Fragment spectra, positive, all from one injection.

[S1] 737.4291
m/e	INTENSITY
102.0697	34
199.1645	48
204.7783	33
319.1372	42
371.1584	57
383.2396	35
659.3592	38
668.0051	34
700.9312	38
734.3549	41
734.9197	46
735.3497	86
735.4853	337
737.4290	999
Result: Tentative composition C34H66NaO15+. Another ion of the same compound would help confirm this. Retention 5.7 min.

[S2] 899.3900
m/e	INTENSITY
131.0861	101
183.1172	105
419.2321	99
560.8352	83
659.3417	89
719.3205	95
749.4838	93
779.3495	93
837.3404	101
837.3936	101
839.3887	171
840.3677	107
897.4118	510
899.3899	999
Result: Tentative composition C41H64NaO20+. A better scan would help confirm this. Retention 5.7 min.

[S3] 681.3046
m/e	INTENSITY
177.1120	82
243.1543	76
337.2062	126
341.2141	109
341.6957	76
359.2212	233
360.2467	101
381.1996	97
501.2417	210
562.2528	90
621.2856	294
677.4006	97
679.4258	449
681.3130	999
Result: Tentative composition C32H50NaO14+. A better scan would help confirm this. Retention 5.7 min.

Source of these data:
Organism or sample type: Homo sapiens
Instrument: maXis impact HD
Extract: 90% ethanol-water
Material: stool (fecal swab)
Method: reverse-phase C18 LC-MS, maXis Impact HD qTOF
Data set: American Gut Phase 1 - Metabolomics
